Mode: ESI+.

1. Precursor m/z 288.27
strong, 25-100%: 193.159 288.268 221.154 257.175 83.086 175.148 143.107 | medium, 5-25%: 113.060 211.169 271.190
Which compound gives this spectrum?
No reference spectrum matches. Formula: undetermined. Fragments with one fitting formula: 83.086 C6H11+. RT = 574 s

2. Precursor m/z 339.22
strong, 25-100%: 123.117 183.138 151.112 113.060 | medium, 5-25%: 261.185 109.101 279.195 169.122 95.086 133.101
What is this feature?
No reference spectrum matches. Formula: undetermined. Fragments with one fitting formula: 151.112 C10H15O+, 133.101 C10H13+, 123.117 C9H15+, 113.060 C6H9O2+, 109.101 C8H13+, 95.086 C7H11+. RT = 595 s

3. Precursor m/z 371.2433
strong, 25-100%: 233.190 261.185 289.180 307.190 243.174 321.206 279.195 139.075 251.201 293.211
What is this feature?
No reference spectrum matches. Formula: undetermined. RT = 613 s

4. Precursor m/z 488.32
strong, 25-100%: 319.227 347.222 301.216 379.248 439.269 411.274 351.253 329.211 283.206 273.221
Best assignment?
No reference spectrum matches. Formula: undetermined. RT = 625 s

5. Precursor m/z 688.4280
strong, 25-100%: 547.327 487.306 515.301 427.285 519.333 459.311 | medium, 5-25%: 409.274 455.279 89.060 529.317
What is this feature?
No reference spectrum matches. Formula: undetermined. Fragments with one fitting formula: 89.060 C4H9O2+. RT = 644 s

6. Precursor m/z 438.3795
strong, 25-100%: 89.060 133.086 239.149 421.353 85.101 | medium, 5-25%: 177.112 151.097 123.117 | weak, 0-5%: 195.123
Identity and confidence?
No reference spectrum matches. Formula: undetermined. Fragments with one fitting formula: 151.097 C6H15O4+, 133.086 C6H13O3+, 123.117 C9H15+, 89.060 C4H9O2+, 85.101 C6H13+. RT = 656 s

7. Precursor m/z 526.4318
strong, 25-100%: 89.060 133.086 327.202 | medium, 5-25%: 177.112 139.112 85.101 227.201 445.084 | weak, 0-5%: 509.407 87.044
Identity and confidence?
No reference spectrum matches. Formula: undetermined. Fragments with one fitting formula: 139.112 C9H15O+, 133.086 C6H13O3+, 89.060 C4H9O2+, 85.101 C6H13+. RT = 661 s

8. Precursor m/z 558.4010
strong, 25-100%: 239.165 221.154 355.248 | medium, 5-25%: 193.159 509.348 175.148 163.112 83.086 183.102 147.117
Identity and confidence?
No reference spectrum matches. Formula: undetermined. Fragments with one fitting formula: 163.112 C11H15O+, 147.117 C11H15+, 83.086 C6H11+. RT = 663 s

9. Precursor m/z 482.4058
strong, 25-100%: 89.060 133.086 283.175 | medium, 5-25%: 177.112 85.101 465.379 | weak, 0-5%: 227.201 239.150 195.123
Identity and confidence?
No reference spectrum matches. Formula: undetermined. Fragments with one fitting formula: 133.086 C6H13O3+, 89.060 C4H9O2+, 85.101 C6H13+. RT = 663 s

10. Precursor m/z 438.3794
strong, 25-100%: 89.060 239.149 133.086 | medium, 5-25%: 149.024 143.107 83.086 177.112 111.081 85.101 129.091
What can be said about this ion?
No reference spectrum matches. Formula: undetermined. Fragments with one fitting formula: 143.107 C8H15O2+, 133.086 C6H13O3+, 129.091 C7H13O2+, 111.081 C7H11O+, 89.060 C4H9O2+, 85.101 C6H13+, 83.086 C6H11+. RT = 664 s

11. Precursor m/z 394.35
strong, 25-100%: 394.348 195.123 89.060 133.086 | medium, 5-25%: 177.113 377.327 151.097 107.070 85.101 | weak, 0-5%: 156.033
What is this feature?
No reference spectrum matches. Formula: undetermined. Fragments with one fitting formula: 151.097 C6H15O4+, 133.086 C6H13O3+, 107.070 C4H11O3+, 89.060 C4H9O2+, 85.101 C6H13+. RT = 664 s

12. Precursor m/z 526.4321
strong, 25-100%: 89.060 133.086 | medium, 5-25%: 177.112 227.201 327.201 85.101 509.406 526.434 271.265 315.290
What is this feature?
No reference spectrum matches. Formula: undetermined. Fragments with one fitting formula: 133.086 C6H13O3+, 89.060 C4H9O2+, 85.101 C6H13+. RT = 667 s

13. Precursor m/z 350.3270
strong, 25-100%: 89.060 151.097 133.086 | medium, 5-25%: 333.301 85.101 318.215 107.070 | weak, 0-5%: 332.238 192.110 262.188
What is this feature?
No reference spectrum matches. Formula: undetermined. Fragments with one fitting formula: 151.097 C6H15O4+, 133.086 C6H13O3+, 107.070 C4H11O3+, 89.060 C4H9O2+, 85.101 C6H13+. RT = 669 s

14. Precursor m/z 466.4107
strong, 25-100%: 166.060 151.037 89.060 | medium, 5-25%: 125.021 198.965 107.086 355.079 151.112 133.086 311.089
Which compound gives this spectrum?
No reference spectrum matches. Formula: undetermined. Fragments with one fitting formula: 151.112 C10H15O+, 133.086 C6H13O3+, 107.086 C8H11+, 89.060 C4H9O2+. RT = 696 s

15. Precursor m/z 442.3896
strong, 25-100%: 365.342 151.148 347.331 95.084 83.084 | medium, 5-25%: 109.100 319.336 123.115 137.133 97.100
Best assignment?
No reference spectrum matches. Formula: undetermined. Fragments with one fitting formula: 151.148 C11H19+, 137.133 C10H17+. RT = 701 s

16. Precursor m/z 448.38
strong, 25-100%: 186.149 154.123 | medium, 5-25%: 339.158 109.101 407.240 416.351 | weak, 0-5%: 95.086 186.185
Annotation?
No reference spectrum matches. Formula: undetermined. Fragments with one fitting formula: 154.123 C9H16NO+, 109.101 C8H13+. RT = 701 s

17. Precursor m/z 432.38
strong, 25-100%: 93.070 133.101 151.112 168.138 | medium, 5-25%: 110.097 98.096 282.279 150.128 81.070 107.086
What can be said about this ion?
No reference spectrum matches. Formula: undetermined. Fragments with one fitting formula: 168.138 C10H18NO+, 151.112 C10H15O+, 150.128 C10H16N+, 133.101 C10H13+, 110.097 C7H12N+, 107.086 C8H11+, 98.096 C6H12N+, 93.070 C7H9+, 81.070 C6H9+. RT = 703 s

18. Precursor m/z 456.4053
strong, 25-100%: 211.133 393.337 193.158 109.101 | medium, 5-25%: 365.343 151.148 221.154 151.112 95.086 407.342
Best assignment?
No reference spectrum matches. Formula: undetermined. Fragments with one fitting formula: 151.148 C11H19+, 151.112 C10H15O+, 109.101 C8H13+, 95.086 C7H11+. RT = 704 s

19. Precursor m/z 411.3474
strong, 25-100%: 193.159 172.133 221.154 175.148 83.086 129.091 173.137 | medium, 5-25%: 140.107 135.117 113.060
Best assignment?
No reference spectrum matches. Formula: undetermined. Fragments with one fitting formula: 172.133 C9H18NO2+, 140.107 C8H14NO+, 135.117 C10H15+, 129.091 C7H13O2+, 113.060 C6H9O2+, 83.086 C6H11+. RT = 705 s

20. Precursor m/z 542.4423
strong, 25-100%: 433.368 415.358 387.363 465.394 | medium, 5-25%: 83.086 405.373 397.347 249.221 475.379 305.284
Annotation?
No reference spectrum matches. Formula: undetermined. Fragments with one fitting formula: 83.086 C6H11+. RT = 705 s

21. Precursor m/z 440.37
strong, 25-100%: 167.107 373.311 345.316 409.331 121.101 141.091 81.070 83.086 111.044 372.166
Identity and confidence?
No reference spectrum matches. Formula: undetermined. Fragments with one fitting formula: 167.107 C10H15O2+, 141.091 C8H13O2+, 121.101 C9H13+, 111.044 C6H7O2+, 83.086 C6H11+, 81.070 C6H9+. RT = 708 s

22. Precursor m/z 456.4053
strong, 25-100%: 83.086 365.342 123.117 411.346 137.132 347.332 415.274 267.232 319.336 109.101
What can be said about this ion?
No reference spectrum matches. Formula: undetermined. Fragments with one fitting formula: 137.132 C10H17+, 123.117 C9H15+, 109.101 C8H13+, 83.086 C6H11+. RT = 710 s

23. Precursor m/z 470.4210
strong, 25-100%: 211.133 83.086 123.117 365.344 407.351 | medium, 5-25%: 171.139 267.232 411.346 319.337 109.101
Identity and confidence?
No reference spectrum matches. Formula: undetermined. Fragments with one fitting formula: 171.139 C10H19O2+, 123.117 C9H15+, 109.101 C8H13+, 83.086 C6H11+. RT = 710 s

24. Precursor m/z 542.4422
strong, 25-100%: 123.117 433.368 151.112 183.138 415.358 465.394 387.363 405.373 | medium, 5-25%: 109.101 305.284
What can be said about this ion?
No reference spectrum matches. Formula: undetermined. Fragments with one fitting formula: 151.112 C10H15O+, 123.117 C9H15+, 109.101 C8H13+. RT = 711 s

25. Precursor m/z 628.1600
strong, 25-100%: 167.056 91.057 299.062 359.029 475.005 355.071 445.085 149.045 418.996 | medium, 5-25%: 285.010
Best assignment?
Reads as siloxane background ion. Estimated probability 0.95. RT = 713 s

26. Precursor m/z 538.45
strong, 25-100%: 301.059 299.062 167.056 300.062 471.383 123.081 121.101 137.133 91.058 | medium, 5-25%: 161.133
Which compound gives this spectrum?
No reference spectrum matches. Formula: undetermined. Fragments with one fitting formula: 161.133 C12H17+, 137.133 C10H17+, 123.081 C8H11O+, 121.101 C9H13+. RT = 722 s

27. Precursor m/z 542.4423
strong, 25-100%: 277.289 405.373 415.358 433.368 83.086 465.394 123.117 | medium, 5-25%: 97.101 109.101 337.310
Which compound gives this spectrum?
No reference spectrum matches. Formula: undetermined. Fragments with one fitting formula: 123.117 C9H15+, 109.101 C8H13+, 97.101 C7H13+, 83.086 C6H11+. RT = 723 s

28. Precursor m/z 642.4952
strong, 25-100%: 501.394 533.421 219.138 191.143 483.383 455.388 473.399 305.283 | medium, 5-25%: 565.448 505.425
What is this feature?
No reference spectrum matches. Formula: undetermined. RT = 725 s

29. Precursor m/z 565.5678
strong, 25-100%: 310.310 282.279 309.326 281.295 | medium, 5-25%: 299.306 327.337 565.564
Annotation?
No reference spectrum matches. Formula: undetermined. RT = 729 s

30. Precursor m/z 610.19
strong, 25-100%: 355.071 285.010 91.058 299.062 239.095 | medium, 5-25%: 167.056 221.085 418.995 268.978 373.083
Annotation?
Reads as siloxane background ion. Estimated probability 0.95. RT = 731 s

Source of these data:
Source given for the study: environmental samples
Instrument: Q Exactive
Material: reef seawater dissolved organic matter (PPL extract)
Setting: coral reef, Moorea
Extract: solid-phase extraction (PPL)
Project: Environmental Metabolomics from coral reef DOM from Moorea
